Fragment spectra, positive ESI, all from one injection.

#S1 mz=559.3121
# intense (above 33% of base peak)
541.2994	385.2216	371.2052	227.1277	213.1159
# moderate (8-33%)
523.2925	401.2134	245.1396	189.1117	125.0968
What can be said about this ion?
Mass differences fit H2O to 541.2994, 2 H2O to 523.2925. Small ions: 125.0968 C8H13O+. Tentative formulas, best first: C29H43N4O7+ (96% of fragment height). RT 5.4 min.

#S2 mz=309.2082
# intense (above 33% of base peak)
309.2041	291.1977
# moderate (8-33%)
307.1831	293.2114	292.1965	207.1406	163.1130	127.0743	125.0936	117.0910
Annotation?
The ion is C18H29O4+. A better scan would help confirm this. RT 5.4 min.

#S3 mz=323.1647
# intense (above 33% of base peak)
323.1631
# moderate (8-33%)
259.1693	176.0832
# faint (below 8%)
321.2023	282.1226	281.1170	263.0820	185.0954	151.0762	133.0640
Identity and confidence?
Tentative composition C21H23O3+. A better scan would help confirm this. RT 5.5 min.
Peak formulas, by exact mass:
  m/z 133.0640 C9H9O+
  m/z 151.0762 C9H11O2+
  m/z 176.0832 C11H12O2+•
  m/z 185.0954 C13H13O+
  m/z 281.1170 C18H17O3+
  m/z 282.1226 C18H18O3+•
  m/z 323.1631 precursor

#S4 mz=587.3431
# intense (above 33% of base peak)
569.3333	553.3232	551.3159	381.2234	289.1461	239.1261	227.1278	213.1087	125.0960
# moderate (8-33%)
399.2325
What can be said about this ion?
Ion C30H51O11+, likely [M+H]+ of C30H50O11; structure open. A better scan would help confirm this. RT 5.5 min.
Peak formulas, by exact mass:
  m/z 125.0960 C8H13O+
  m/z 227.1278 C12H19O4+
  m/z 239.1261 C13H19O4+
  m/z 569.3333 C30H49O10+

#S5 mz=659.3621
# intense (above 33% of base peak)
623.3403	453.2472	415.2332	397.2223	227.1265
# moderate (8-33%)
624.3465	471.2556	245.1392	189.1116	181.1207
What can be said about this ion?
Tentative composition C33H55O13+. RT 5.5 min.
Peak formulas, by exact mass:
  m/z 189.1116 C9H17O4+
  m/z 227.1265 C12H19O4+
  m/z 245.1392 C12H21O5+
  m/z 397.2223 C21H33O7+
  m/z 415.2332 C21H35O8+
  m/z 453.2472 C24H37O8+
  m/z 471.2556 C24H39O9+
  m/z 623.3403 C33H51O11+

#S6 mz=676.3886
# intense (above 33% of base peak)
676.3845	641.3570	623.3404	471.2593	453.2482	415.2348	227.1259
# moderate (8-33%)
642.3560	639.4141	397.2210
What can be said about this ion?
Ion C33H58NO13+, likely [M+NH4]+ of C33H54O13; structure open. RT 5.5 min.
Peak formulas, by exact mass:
  m/z 227.1259 C12H19O4+
  m/z 397.2210 C21H33O7+
  m/z 415.2348 C21H35O8+
  m/z 453.2482 C24H37O8+
  m/z 471.2593 C24H39O9+
  m/z 623.3404 C33H51O11+
  m/z 641.3570 C33H53O12+
  m/z 642.3560 C33H54O12+•
  m/z 676.3845 precursor

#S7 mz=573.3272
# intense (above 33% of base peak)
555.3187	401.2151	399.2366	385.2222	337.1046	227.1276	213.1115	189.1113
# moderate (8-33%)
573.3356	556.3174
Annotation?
Mass differences fit H2O to 555.3187. Tentative formulas, best first: C30H45N4O7+ (91% of fragment height). RT 5.7 min.

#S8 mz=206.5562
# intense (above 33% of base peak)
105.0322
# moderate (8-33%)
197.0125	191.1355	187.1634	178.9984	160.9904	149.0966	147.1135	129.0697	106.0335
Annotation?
Unassigned. RT 5.7 min.

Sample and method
Organism listed for the study: Homo sapiens
Mass spectrometer: maXis
Preparation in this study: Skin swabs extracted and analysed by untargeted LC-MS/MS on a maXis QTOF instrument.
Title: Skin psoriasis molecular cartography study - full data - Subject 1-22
Keywords: Skin, Psoriasis
